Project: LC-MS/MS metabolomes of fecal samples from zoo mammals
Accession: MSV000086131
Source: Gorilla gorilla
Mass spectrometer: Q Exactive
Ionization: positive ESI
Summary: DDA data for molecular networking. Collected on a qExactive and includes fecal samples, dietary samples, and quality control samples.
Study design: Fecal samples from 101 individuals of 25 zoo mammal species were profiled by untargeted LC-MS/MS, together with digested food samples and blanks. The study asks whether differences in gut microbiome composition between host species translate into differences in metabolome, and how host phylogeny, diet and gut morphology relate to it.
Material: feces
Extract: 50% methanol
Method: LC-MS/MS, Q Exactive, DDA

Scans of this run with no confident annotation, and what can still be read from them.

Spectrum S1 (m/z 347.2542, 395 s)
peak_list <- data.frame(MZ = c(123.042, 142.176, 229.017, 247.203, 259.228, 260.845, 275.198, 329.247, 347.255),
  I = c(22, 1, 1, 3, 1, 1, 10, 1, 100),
  label = c("C5H8NaO2+", NA, NA, "C15H28NaO+", NA, NA, "C16H28NaO2+ loss of C4H8O", NA, "C20H36NaO3+ (precursor)"))
C20H36NaO3+; most likely C20H36O3 as [M+Na]+. No structure assigned. (p = 0.89)

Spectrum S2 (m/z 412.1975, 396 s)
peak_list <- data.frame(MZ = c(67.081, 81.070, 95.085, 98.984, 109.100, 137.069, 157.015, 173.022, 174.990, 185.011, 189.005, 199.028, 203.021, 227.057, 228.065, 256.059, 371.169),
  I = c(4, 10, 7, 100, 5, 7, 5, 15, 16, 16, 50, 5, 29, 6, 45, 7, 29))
Fragments with one fitting formula: 95.085 C7H11+, 81.070 C6H9+.

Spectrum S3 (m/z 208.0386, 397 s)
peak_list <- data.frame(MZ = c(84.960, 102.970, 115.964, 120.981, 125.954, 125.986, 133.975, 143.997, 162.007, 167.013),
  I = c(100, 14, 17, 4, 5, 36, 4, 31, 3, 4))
Probably not a sample metabolite as such: calcium adduct ion, CaC7H10N3O2+. (p = 0.80)

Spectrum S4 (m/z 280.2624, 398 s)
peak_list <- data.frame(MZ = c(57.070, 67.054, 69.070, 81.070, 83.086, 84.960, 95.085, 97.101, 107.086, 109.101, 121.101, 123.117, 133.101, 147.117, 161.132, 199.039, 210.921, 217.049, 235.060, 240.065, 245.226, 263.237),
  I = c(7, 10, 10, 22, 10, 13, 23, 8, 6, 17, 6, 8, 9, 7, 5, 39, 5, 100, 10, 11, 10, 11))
Ion formula probably C18H34NO+. Another ion of the same compound would help confirm this. Much of the strong signal is not assigned to this ion.

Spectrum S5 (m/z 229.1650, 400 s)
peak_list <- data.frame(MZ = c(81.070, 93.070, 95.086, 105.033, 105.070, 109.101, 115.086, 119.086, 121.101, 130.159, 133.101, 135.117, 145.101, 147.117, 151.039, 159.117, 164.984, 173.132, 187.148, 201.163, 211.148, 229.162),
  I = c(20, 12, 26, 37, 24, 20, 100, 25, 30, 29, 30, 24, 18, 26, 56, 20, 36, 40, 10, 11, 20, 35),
  label = c("C6H9+", "C7H9+", "C7H11+", "C7H5O+", "C8H9+", "C8H13+", "C5H11N2O+", NA, NA, "C8H20N+ loss of C2HN3O2", NA, NA, NA, NA, NA, NA, NA, NA, NA, NA, NA, NA))
Ion formula probably C10H21N4O2+. This scan alone may not settle the call. (p = 0.75)

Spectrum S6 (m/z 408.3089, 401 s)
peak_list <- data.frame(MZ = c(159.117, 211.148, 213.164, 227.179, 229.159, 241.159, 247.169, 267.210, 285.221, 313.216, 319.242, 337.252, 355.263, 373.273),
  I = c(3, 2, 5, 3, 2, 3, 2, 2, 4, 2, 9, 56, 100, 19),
  label = c(NA, NA, "C16H21+", NA, NA, NA, NA, NA, NA, NA, "C24H31+ loss of H11NO4", "C24H33O+ loss of H9NO3", "C24H35O2+ loss of 2 H2O + NH3", "C24H37O3+ loss of H2O + NH3"))
[M+NH4]+ of C24H38O4; probably 7alpha-hydroxy-3-oxo-5beta-cholan-24-oate, CC(CCC(=O)O)C1CCC2C3C(O)CC4CC(=O)CCC4(C)C3CCC12C or a near isomer. Likely class: Steroids and steroid derivatives. (p = 0.83).
Chance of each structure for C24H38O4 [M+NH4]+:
- 12alpha-hydroxy-3-oxo-5beta-cholan-24-oate, CC(CCC(=O)O)C1CCC2C3CCC4CC(=O)CCC4(C)C3CC(O)C12C (0.28)
- 7alpha-hydroxy-3-oxo-5beta-cholan-24-oate, CC(CCC(=O)O)C1CCC2C3C(O)CC4CC(=O)CCC4(C)C3CCC12C (0.21)
- CC(CCC(=O)O)C1CCC2C3CC(=O)C4CC(O)CCC4(C)C3CCC12C (0.03)
- not listed (0.48)

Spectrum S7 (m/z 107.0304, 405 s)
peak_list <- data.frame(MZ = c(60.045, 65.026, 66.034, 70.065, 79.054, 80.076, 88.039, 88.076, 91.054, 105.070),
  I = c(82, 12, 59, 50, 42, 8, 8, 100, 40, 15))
No confident match or formula.

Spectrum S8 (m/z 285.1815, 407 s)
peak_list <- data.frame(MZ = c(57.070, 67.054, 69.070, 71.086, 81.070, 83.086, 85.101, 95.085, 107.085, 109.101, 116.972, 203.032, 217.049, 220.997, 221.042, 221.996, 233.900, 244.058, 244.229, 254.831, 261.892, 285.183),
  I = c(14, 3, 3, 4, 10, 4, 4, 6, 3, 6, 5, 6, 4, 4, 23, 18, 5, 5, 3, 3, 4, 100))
The ion is C17H26NaO2+. Another ion of the same compound would help confirm this.
